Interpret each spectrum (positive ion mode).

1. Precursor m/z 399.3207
81.0701 18 C6H9+
88.0758 9 C4H10NO+
93.0702 5 C7H9+
95.0857 17 C7H11+
101.0597 4 C5H9O2+
109.1015 11 C8H13+
111.0443 6 C6H7O2+
121.1016 8 C9H13+
123.1168 5 C9H15+
126.0918 6 C7H12NO+
133.1015 5 C10H13+
137.1330 6 C10H17+
149.1325 5 C11H17+
150.0910 5 C9H12NO+
151.1481 6 C11H19+
161.1322 5 C12H17+
168.1022 19 C9H14NO2+
175.1487 4 C13H19+
231.2112 10
293.1866 6
316.2640 17 C21H34NO+ loss of CH9NO3
334.2729 15
363.3013 100 C22H39N2O2+ loss of 2 H2O
364.2872 8
381.3120 48 C22H41N2O3+ loss of H2O
399.3178 6 C22H43N2O4+ (precursor)
Which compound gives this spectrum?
Ion C22H43N2O4+, likely [M+H]+ of C22H42N2O4; structure open. (p = 0.76). Retention time: 3.6 min.

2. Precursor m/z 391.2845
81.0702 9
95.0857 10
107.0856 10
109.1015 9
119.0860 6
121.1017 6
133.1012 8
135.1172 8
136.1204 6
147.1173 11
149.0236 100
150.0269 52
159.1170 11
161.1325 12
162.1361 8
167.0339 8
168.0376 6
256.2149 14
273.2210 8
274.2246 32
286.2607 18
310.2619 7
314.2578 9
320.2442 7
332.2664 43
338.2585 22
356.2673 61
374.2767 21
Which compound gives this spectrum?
Ion C24H39O4+, likely [M+H]+ of C24H38O4; structure open. Much of the strong signal is not assigned to this ion. Retention time: 3.6 min.

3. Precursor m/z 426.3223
81.0702 9 C6H9+
135.1170 8 C10H15+
159.1170 7 C12H15+
161.1328 6 C12H17+
213.1644 4 C16H21+
245.1541 5
273.1855 4
309.2579 7 C23H33+ loss of CH11NO5
319.2426 7
337.2528 15 C24H33O+ loss of H11NO4
355.2637 100 C24H35O2+ loss of H9NO3
373.2743 44 C24H37O3+ loss of 2 H2O + NH3
391.2844 5 C24H39O4+ loss of H2O + NH3
Identity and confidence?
Likely Muricholic acid, CC(CCC(=O)O)C1CCC2C3C(O)C(O)C4CC(O)CCC4(C)C3CCC12C (C24H40O5, [M+NH4]+). Class: Steroids and steroid derivatives. (p = 0.71). Retention time: 3.7 min.
Possible structures for C24H40O5 [M+NH4]+ (probability): Muricholic acid, CC(CCC(=O)O)C1CCC2C3C(O)C(O)C4CC(O)CCC4(C)C3CCC12C, p=0.71 | CC(CCC(=O)O)C1CCC2C3C(O)CC4CC(O)CCC4(C)C3C(O)CC12C, p=0.05 | something else, p=0.24

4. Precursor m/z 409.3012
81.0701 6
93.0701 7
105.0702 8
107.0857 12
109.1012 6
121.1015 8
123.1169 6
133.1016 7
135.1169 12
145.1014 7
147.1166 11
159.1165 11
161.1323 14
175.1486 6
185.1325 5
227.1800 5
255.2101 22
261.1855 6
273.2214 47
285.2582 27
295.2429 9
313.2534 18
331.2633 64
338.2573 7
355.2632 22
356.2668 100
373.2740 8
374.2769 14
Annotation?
Small ions: 161.1323 C12H17+, 147.1166 C11H15+, 145.1014 C11H13+, 135.1169 C10H15+, 133.1016 C10H13+, 123.1169 C9H15+, 121.1015 C9H13+, 109.1012 C8H13+, 107.0857 C8H11+, 105.0702 C8H9+, 93.0701 C7H9+, 81.0701 C6H9+. Retention time: 3.7 min.

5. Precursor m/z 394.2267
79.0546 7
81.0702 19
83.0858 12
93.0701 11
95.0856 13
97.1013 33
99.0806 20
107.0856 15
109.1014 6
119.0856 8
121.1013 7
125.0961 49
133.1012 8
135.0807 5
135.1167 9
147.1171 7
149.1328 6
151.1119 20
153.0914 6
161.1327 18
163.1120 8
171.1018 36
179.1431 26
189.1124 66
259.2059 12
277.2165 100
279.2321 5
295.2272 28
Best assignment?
Small ions: 171.1018 C9H15O3+, 163.1120 C11H15O+, 161.1327 C12H17+, 153.0914 C9H13O2+, 151.1119 C10H15O+, 149.1328 C11H17+, 147.1171 C11H15+, 135.1167 C10H15+, 135.0807 C9H11O+, 133.1012 C10H13+, 125.0961 C8H13O+, 121.1013 C9H13+, 119.0856 C9H11+, 109.1014 C8H13+, 107.0856 C8H11+, 99.0806 C6H11O+, 97.1013 C7H13+, 95.0856 C7H11+, 93.0701 C7H9+, 83.0858 C6H11+, 81.0702 C6H9+, 79.0546 C6H7+. Formula candidates: C18H36NO6S+ 0.14. Retention time: 3.7 min.

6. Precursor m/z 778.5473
253.1954 29 C19H25+
309.2217 5 C22H29O+
327.2323 100 C22H31O2+
345.2429 46 C22H33O3+
363.2535 9 C22H35O4+
398.2909 5 C22H40NO5+
Annotation?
Tentative composition C44H76NO10+. This ion alone may not settle the call. (p = 0.73). Retention time: 3.8 min.

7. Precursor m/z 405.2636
81.0704 16 C6H9+
93.0702 16 C7H9+
95.0861 19 C7H11+
105.0701 62 C8H9+
107.0860 25 C8H11+
109.1017 15 C8H13+
121.1016 20 C9H13+
131.0863 19 C10H11+
133.1015 20 C10H13+
135.1168 14 C10H15+
145.1018 26 C11H13+
147.1173 24 C11H15+
159.1174 23 C12H15+
171.1174 16 C13H15+
175.1130 16
185.1336 14 C14H17+
225.1646 14 C17H21+ loss of C7H16O5
305.2277 20 C23H29+ loss of CH8O5
323.1973 100
323.2375 27 C23H31O+ loss of CH6O4
333.2229 25
341.2075 65
341.2491 82
351.2323 54 C24H31O2+ loss of 3 H2O
359.2597 23 C23H35O3+ loss of CH2O2
369.2429 69 C24H33O3+ loss of 2 H2O
387.2539 75 C24H35O4+ loss of H2O
405.2636 14 C24H37O5+ (precursor)
Which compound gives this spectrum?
Ion C24H37O5+, likely [M+H]+ of C24H36O5; structure open. (p = 0.82). Retention time: 4.2 min.
Possible structures for C24H36O5 [M+H]+ (probability): 6,7-diketolithocholic acid, CC(CCC(=O)O)C1CCC2C3C(=O)C(=O)C4CC(O)CCC4(C)C3CCC12C, p=0.08 | 3alpha-Hydroxy-1,7-dioxo-5beta-cholan-24-oic Acid, CC(CCC(=O)O)C1CCC2C3C(=O)CC4CC(O)CC(=O)C4(C)C3CCC12C, p=0.04 | 2beta,3beta-Dihydroxy-6-oxo-5alpha-chol-7-en-24-oic acid, CC(CCC(=O)O)C1CCC2C3=CC(=O)C4CC(O)C(O)CC4(C)C3CCC21C, p=0.04 | something else, p=0.84

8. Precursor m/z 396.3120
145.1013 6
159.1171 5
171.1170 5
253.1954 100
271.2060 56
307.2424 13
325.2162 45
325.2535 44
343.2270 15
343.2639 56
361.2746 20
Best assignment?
Ion C23H42NO4+, likely [M+NH4]+ of C23H38O4; structure open. Much of the strong signal is not assigned to this ion. Retention time: 4.3 min.

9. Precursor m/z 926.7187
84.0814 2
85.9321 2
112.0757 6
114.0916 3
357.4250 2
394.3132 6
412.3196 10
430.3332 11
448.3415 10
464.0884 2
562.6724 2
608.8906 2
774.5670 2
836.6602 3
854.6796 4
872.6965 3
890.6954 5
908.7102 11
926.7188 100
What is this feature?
Mass differences fit H2O to 908.7102. Small ions: 114.0916 C6H12NO+, 112.0757 C6H10NO+, 84.0814 C5H10N+. Retention time: 4.4 min.

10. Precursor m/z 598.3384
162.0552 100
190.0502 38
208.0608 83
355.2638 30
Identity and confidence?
Formula candidates: C34H48NO8+ 0.84. Assuming C34H48NO8+: fragment formulas: 355.2638 C24H35O2+, 208.0608 C10H10NO4+, 190.0502 C10H8NO3+, 162.0552 C9H8NO2+. Retention time: 5.3 min.

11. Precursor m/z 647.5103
81.0701 19 C6H9+
93.0699 6 C7H9+
95.0857 26 C7H11+
97.1014 4 C7H13+
107.0858 6 C8H11+
109.1014 16 C8H13+
121.1013 6 C9H13+
123.1169 11 C9H15+
133.1013 6 C10H13+
135.1168 9 C10H15+
137.1329 7 C10H17+
147.1169 6 C11H15+
149.1327 4 C11H17+
161.1326 6 C12H17+
173.1328 5 C13H17+
243.2109 12 C18H27+
261.2217 24 C18H29O+
279.2322 100 C18H31O2+
297.2430 52 C18H33O3+
315.2532 6 C18H35O4+
Which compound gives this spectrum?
Tentative composition C36H71O9+. (p = 0.57). Retention time: 5.4 min.

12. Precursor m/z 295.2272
79.0544 19 C6H7+
81.0336 11 C5H5O+
81.0701 26 C6H9+
83.0494 10 C5H7O+
90.9768 100
91.0543 15 C7H7+
93.0700 38 C7H9+
95.0493 17 C6H7O+
95.0856 19 C7H11+
99.0805 24 C6H11O+ loss of C12H20O2
105.0700 17 C8H9+ loss of C10H22O3
107.0857 24 C8H11+ loss of C10H20O3
109.1013 15 C8H13+ loss of C10H18O3
119.0854 13 C9H11+ loss of C9H20O3
121.1012 22 C9H13+ loss of C9H18O3
133.1012 21 C10H13+ loss of C8H18O3
135.1169 23 C10H15+ loss of C8H16O3
147.1168 18 C11H15+ loss of C7H16O3
149.1324 14 C11H17+ loss of C7H14O3
151.1120 48 C10H15O+ loss of C8H16O2
158.9644 41
161.1327 26 C12H17+ loss of C6H14O3
179.1431 37 C12H19O+ loss of C6H12O2
226.9515 8
231.2114 9 C17H27+ loss of CH2O2 + H2O
241.1955 12 C18H25+ loss of 3 H2O
259.2056 11 C18H27O+ loss of 2 H2O
277.2166 95 C18H29O2+ loss of H2O
Identity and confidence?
The ion is C18H31O3+. (p = 1.00). Retention time: 6.4 min.

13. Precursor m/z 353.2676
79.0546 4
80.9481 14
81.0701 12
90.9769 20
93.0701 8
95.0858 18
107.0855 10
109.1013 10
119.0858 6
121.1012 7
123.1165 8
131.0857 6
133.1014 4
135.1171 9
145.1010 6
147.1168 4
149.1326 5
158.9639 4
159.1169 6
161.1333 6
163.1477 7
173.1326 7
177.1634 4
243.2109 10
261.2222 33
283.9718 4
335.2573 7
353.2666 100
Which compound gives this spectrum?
Mass differences fit H2O to 335.2573. Small ions: 149.1326 C11H17+, 147.1168 C11H15+, 145.1010 C11H13+, 135.1171 C10H15+, 133.1014 C10H13+, 131.0857 C10H11+, 123.1165 C9H15+, 121.1012 C9H13+, 119.0858 C9H11+, 109.1013 C8H13+, 107.0855 C8H11+, 95.0858 C7H11+, 93.0701 C7H9+, 81.0701 C6H9+, 79.0546 C6H7+. Retention time: 6.7 min.

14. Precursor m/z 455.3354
95.0856 2 C7H11+
115.0368 22 C3H8NaO3+
124.9380 3
133.1346 1
142.9478 1
189.0904 1
207.1014 4
278.7276 1
314.7999 2
363.2890 2 C23H39O3+ loss of CH9NaO3
437.2059 10
445.6817 1
455.3352 100 C24H48NaO6+ (precursor)
Best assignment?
Tentative composition C24H48NaO6+. (p = 0.76). Retention time: 6.8 min.

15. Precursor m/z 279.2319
79.0544 7 C6H7+
81.0702 100 C6H9+ loss of C12H22O2
90.9768 13
93.0700 9 C7H9+ loss of C11H22O2
95.0857 100 C7H11+ loss of C11H20O2
107.0857 5 C8H11+ loss of C10H20O2
109.1014 68 C8H13+ loss of C10H18O2
121.1014 9 C9H13+ loss of C9H18O2
123.1170 48 C9H15+ loss of C9H16O2
131.0858 5 C10H11+ loss of C8H20O2
135.1170 9 C10H15+ loss of C8H16O2
137.1328 19 C10H17+ loss of C8H14O2
147.1176 5 C11H15+ loss of C7H16O2
149.0234 31
149.1326 7 C11H17+ loss of C7H14O2
151.1481 5 C11H19+ loss of C7H12O2
158.9643 5
161.1330 5 C12H17+ loss of C6H14O2
163.1486 5 C12H19+ loss of C6H12O2
173.1328 9
179.1437 5 C12H19O+ loss of C6H12O
187.1484 10
223.1698 5 C14H23O2+ loss of C4H8
243.2131 7
261.2221 9 C18H29O+ loss of H2O
279.2324 63 C18H31O2+ (precursor)
Annotation?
Likely the lipid FA 18:3 (C18H30O2, [M+H]+). (p = 0.82). Retention time: 7.2 min.

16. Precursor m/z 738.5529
81.0702 6 C6H9+
95.0857 5 C7H11+
107.0853 4 C8H11+
109.1014 5 C8H13+
121.1014 5 C9H13+
133.1010 5 C10H13+
135.1170 7 C10H15+
145.1013 4 C11H13+
147.1170 7 C11H15+
153.0913 8 C9H13O2+
161.1332 4 C12H17+
167.1068 6 C10H15O2+
215.1796 6 C16H23+
239.1801 4 C18H23+
247.1694 5 C16H23O2+
257.1900 8 C18H25O+
265.2172 5 C17H29O2+
275.2011 55 C18H27O2+
293.2115 100 C18H29O3+
311.2221 69 C18H31O4+
329.2318 5 C18H33O5+
347.2441 6 C18H35O6+
357.2795 54 C24H37O2+
738.5455 6 C42H76NO9+ (precursor)
Which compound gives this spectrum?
Tentative composition C42H76NO9+. (p = 0.53). Retention time: 7.3 min.

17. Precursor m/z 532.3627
81.0701 6 C6H9+
91.8872 7
107.0858 7 C8H11+
139.0643 6
156.0125 5
197.0811 100 C10H13O4+
235.0979 6
237.1126 14 C13H17O4+
298.8479 7
357.9821 5
389.7123 7
Best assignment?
Ion C31H50NO6+, likely [M+NH4]+ of C31H46O6; structure open. Class: Prenol lipids. (p = 0.77). Retention time: 7.4 min.

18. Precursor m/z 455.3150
79.0546 4 C6H7+
81.0702 22 C6H9+
93.0701 13 C7H9+
95.0857 31 C7H11+
105.0700 5 C8H9+
107.0856 11 C8H11+
109.1014 22 C8H13+
119.0856 5 C9H11+
121.1013 10 C9H13+
123.1170 22 C9H15+
133.1016 8 C10H13+
135.1167 7 C10H15+
137.0965 5 C9H13O+
139.0754 4 C8H11O2+
145.1014 5 C11H13+
147.1169 6 C11H15+
149.0966 8 C10H13O+
151.1121 14 C10H15O+
161.1328 5 C12H17+
163.1485 6 C12H19+
165.0913 100 C10H13O2+
177.0911 6 C11H13O2+
189.0911 7 C12H13O2+
191.1070 11 C12H15O2+
199.1118 5 C14H15O+
203.1070 10 C13H15O2+
205.1230 15 C13H17O2+
231.1381 11 C15H19O2+
Best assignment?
Tentatively 13'-carboxy-alpha-tocotrienol, CC(=CCCC(C)=CCCC1(C)CCc2c(C)c(O)c(C)c(C)c2O1)CCC=C(C)C(=O)O or a related isomer (C29H42O4, [M+H]+). (p = 0.51). Retention time: 7.5 min.
Possible structures for C29H42O4 [M+H]+ (probability): 13'-carboxy-alpha-tocotrienol, CC(=CCCC(C)=CCCC1(C)CCc2c(C)c(O)c(C)c(C)c2O1)CCC=C(C)C(=O)O, p=0.36 | CC(=CCCC1(C)CCc2cc(O)c(C)c(C)c2O1)CCC=C(C)CC(C)C=C(C)C(=O)O, p=0.07 | something else, p=0.57

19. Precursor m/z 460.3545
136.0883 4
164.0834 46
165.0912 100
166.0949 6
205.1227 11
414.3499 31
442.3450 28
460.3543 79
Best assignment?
Mass differences fit H2O to 442.3450, CH2O2 to 414.3499. Small ions: 165.0912 C10H13O2+. Formula candidates: C25H51NO4P+ 0.74. The first would be C25H50NO4P as [M+H]+. Retention time: 7.7 min.

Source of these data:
Sample origin: Mus musculus
Instrument: Q Exactive
This injection: extract: 50% methanol in water; method: LC-MS/MS positive mode, Q Exactive, C18; material: feces
Dataset: Sex differences in HCC mouse fecal
Accession: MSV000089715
